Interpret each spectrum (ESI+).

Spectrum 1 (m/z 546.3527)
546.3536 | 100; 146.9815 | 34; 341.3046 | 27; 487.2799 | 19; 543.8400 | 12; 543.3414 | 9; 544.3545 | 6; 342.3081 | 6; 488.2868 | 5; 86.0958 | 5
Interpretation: Neutral losses: C3H9N to 487.2799. Fragments with one fitting formula: 86.0958 C5H12N+. Elutes at 9.1 min.

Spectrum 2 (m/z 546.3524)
546.3507 | 100 = C26H54NNaO7P+ precursor; 146.9801 | 36 = C2H5NaO4P+; 341.3043 | 29; 487.2782 | 24 = C23H45NaO7P+ loss of C3H9N; 543.3516 | 14; 543.8502 | 7; 342.3110 | 7; 488.2915 | 6; 104.1080 | 5; 544.3392 | 4
Interpretation: Likely the lipid LPC 18:0 (C26H54NO7P, [M+Na]+). Estimated probability 0.71. Elutes at 9.1 min.

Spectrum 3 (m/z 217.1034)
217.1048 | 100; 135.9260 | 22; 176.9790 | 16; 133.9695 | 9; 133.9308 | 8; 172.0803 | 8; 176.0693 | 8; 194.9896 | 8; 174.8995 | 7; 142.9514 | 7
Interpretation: Likely inorganic or metal-containing ion. This scan alone may not settle the call. Estimated probability 0.71. Elutes at 9.1 min.

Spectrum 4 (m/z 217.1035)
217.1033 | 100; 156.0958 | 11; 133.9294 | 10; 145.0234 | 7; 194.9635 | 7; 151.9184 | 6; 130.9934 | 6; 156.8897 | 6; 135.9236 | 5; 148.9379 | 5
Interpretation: Likely inorganic or metal-containing ion. This scan alone may not settle the call. Estimated probability 0.63. Elutes at 9.1 min.

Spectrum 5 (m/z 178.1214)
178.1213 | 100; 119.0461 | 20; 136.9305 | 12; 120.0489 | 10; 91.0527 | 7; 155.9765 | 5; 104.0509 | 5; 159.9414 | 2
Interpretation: Ion formula C11H16NO+; adduct and structure open. This scan alone may not settle the call. Elutes at 9.1 min.

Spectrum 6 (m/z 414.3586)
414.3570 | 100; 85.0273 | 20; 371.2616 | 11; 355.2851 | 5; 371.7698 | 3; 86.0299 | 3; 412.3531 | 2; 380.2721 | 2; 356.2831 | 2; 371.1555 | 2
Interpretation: Tentative composition C24H48NO4+. Elutes at 9.1 min.

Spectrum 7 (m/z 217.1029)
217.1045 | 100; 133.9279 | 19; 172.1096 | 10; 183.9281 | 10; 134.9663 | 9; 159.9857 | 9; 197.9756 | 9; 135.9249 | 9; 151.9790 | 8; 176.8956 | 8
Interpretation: Likely inorganic or metal-containing ion. This scan alone may not settle the call. Estimated probability 0.76. Elutes at 9.1 min.

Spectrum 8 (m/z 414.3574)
414.3574 | 100 = C24H48NO4+ precursor; 85.0270 | 20 = C4H5O2+; 355.2833 | 7 = C21H39O4+ loss of C3H9N; 253.2520 | 2 = C17H33O+; 371.2765 | 2; 362.2560 | 1; 144.1037 | 1; 356.2910 | 1; 371.7733 | 1; 412.3321 | 1
Interpretation: Tentative composition C24H48NO4+. This scan alone may not settle the call. Estimated probability 0.85. Elutes at 9.2 min.

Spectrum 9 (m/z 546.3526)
546.3524 | 100 = C26H54NNaO7P+ precursor; 487.2786 | 57 = C23H45NaO7P+ loss of C3H9N; 543.3451 | 34; 104.1056 | 33 = C5H14NO+; 543.8469 | 22; 488.2805 | 14; 146.9807 | 8 = C2H5NaO4P+; 341.3049 | 8; 544.3498 | 7; 86.0955 | 5 = C5H12N+
Interpretation: Likely the lipid LPC 18:0 (C26H54NO7P, [M+Na]+). Estimated probability 0.86. Elutes at 9.2 min.

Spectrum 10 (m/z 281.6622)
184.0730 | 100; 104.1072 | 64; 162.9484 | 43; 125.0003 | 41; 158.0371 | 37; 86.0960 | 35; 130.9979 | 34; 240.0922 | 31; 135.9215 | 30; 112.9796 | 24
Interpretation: Not annotated. Elutes at 9.2 min.

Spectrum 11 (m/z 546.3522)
546.3514 | 100 = C26H54NNaO7P+ precursor; 487.2777 | 62 = C23H45NaO7P+ loss of C3H9N; 543.3445 | 33; 104.1058 | 30 = C5H14NO+; 543.8457 | 16; 488.2791 | 12; 341.3054 | 8 = C24H39N+•; 544.3505 | 8; 146.9800 | 7 = C2H5NaO4P+; 184.0716 | 5
Interpretation: Likely the lipid LPC 18:0 (C26H54NO7P, [M+Na]+). Estimated probability 0.86. Elutes at 9.2 min.

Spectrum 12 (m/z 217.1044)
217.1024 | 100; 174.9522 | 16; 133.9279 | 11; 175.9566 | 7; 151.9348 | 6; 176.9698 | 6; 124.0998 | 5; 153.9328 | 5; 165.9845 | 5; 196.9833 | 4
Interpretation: Likely inorganic or metal-containing ion. This scan alone may not settle the call. Estimated probability 0.73. Elutes at 9.3 min.

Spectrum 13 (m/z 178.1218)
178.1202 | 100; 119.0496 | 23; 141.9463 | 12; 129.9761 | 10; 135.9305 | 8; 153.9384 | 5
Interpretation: Ion formula C11H16NO+; adduct and structure open. This scan alone may not settle the call. Elutes at 9.3 min.

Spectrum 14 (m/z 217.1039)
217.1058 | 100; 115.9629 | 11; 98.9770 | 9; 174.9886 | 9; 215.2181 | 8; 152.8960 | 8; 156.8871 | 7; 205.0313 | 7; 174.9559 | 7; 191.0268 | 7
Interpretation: Likely inorganic or metal-containing ion. This scan alone may not settle the call. Estimated probability 0.72. Elutes at 9.3 min.

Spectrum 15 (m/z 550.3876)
550.3866 | 100 = C28H57NO7P+ precursor; 184.0718 | 44 = C5H15NO4P+; 104.1074 | 10 = C5H14NO+; 548.2921 | 9; 532.3729 | 7 = C28H55NO6P+ loss of H2O; 125.0007 | 4; 504.2746 | 4; 258.1043 | 3; 136.0573 | 3; 527.9959 | 3
Interpretation: A weak lead: LPC 20:1, C28H56NO7P, [M+H]+. Estimated probability 0.58. Elutes at 9.4 min.

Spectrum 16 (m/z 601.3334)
341.3039 | 100 = C21H41O3+; 583.3207 | 35 = C27H52O11P+ loss of H2O; 184.0731 | 24; 342.3056 | 21; 155.0100 | 17 = C3H8O5P+; 335.0704 | 6 = C9H20O11P+; 584.3319 | 5; 173.0175 | 5; 421.2657 | 4 = C21H42O6P+
Interpretation: Likely the lipid LPI 18:0 (C27H53O12P, [M+H]+). Estimated probability 0.90. Elutes at 9.4 min.

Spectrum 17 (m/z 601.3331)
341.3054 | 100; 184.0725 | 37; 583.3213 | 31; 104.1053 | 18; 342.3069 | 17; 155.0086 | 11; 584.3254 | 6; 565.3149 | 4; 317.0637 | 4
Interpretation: Neutral losses: H2O to 583.3213. Fragments with one fitting formula: 104.1053 C5H14NO+. Possible markers: 104.1053 (choline). Elutes at 9.4 min.

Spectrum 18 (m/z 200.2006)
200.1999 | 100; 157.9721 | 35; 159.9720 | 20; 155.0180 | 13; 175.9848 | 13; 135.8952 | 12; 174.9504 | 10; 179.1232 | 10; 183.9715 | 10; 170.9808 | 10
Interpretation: Tentative composition C12H26NO+. Much of the strong signal is not assigned to this ion. Elutes at 9.4 min.

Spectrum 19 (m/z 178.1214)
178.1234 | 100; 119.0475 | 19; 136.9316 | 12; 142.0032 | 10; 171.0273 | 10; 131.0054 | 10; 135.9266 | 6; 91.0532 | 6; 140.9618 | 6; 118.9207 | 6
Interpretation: Neutral losses: C3H9N to 119.0475. Fragments with one fitting formula: 91.0532 C7H7+. Possible markers: 91.0532 (benzyl or tropylium). Elutes at 9.5 min.

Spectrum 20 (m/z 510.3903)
510.3905 | 100 = C26H57NO6P+ precursor; 508.3734 | 85; 104.1053 | 47 = C5H14NO+; 184.0728 | 37; 124.9976 | 13 = C2H6O4P+; 166.0602 | 6 = C5H13NO3P+; 86.0943 | 5; 136.0602 | 5; 380.2747 | 4; 311.2271 | 4
Interpretation: Ion formula C26H57NO6P+; adduct and structure open. Estimated probability 1.00. Elutes at 9.5 min.

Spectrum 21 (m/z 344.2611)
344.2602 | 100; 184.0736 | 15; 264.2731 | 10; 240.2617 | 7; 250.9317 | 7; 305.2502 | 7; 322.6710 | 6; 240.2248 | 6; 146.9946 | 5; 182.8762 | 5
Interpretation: No annotation. Elutes at 9.5 min.

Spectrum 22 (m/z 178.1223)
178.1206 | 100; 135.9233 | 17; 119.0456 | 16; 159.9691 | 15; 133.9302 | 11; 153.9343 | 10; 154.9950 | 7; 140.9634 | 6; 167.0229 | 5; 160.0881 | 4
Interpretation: Tentative composition C11H16NO+. Elutes at 9.5 min.

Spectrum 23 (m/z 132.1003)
132.1005 | 100 = C6H14NO2+ precursor; 86.0953 | 94 = C5H12N+ loss of CH2O2; 111.0172 | 14; 100.0099 | 7; 118.9865 | 7; 87.0974 | 6; 105.9512 | 5
Interpretation: [M+H]+ of C6H13NO2; a weak lead is Leucine, CC(C)CC(N)C(=O)O or something close to it. This scan alone may not settle the call. Estimated probability 0.51. Elutes at 9.5 min.
Candidates for C6H13NO2 [M+H]+, with the chance of each: 0.51 Leucine, CC(C)CC(N)C(=O)O | 0.04 Isoleucine, CCC(C)C(N)C(=O)O | 0.45 not listed

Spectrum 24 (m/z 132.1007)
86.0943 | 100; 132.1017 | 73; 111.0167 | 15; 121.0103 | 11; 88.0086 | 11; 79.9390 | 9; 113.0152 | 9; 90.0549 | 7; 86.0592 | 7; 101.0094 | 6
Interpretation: Tentative composition C6H14NO2+. Elutes at 9.5 min.

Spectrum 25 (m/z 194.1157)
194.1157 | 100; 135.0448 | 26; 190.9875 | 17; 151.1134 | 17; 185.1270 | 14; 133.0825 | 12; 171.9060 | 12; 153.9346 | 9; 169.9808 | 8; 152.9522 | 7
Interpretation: Tentative composition C11H16NO2+. This scan alone may not settle the call. Elutes at 9.6 min.

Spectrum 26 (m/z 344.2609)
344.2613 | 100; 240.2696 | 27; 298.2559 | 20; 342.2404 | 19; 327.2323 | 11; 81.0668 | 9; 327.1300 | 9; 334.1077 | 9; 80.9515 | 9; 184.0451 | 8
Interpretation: Tentative composition C19H38NO2S+. This scan alone may not settle the call. Elutes at 9.6 min.

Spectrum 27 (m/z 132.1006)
86.0952 | 100 = C5H12N+ loss of CH2O2; 132.1007 | 90 = C6H14NO2+ precursor; 121.9703 | 7; 97.0080 | 6; 109.0166 | 5; 75.0203 | 5; 111.0180 | 4; 112.0131 | 4
Interpretation: Likely formula C6H13NO2 ([M+H]+, ion C6H14NO2+). This scan alone may not settle the call. Estimated probability 0.78. Elutes at 9.6 min.
Candidates for C6H13NO2 [M+H]+, with the chance of each: 0.46 Leucine, CC(C)CC(N)C(=O)O | 0.04 Isoleucine, CCC(C)C(N)C(=O)O | 0.50 not listed

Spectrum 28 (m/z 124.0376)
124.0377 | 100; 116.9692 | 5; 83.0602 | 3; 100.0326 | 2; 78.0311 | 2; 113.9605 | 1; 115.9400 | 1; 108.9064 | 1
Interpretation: Neutral losses: CH2O2 to 78.0311. Elutes at 9.6 min.

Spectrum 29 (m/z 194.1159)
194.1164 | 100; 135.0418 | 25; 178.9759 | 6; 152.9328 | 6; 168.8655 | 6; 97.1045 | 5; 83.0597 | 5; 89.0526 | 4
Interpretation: Tentative composition C11H16NO2+. This scan alone may not settle the call. Elutes at 9.6 min.

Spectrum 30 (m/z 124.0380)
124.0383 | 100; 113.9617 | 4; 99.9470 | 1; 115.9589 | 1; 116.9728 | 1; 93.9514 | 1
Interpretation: Tentative composition C6H6NO2+. This scan alone may not settle the call. Elutes at 9.6 min.

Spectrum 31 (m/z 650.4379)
184.0721 | 100 = C5H15NO4P+; 650.4392 | 61 = C33H65NO9P+ precursor; 124.9996 | 8 = C2H6O4P+; 185.0698 | 5
Interpretation: A weak lead: PC 25:1;O, C33H64NO9P, [M+H]+. This scan alone may not settle the call. Estimated probability 0.69. Elutes at 9.7 min.

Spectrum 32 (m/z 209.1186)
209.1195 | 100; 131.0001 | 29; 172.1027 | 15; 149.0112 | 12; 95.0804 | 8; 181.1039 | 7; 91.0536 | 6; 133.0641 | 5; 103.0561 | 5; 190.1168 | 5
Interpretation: No annotation. Elutes at 9.7 min.

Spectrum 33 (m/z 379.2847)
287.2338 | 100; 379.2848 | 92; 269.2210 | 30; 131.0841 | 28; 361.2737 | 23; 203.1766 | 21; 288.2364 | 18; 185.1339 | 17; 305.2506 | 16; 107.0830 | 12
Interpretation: Neutral losses: H2O to 361.2737. Fragments with one fitting formula: 131.0841 C10H11+. Elutes at 9.7 min.

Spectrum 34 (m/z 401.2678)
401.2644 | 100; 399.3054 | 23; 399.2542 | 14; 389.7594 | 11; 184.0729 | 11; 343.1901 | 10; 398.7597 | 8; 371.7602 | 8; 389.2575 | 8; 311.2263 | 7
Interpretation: Unknown. Elutes at 9.7 min.

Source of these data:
Source: Mus musculus
MS platform: maXis
Title: CalTech murine model autism study
Tags: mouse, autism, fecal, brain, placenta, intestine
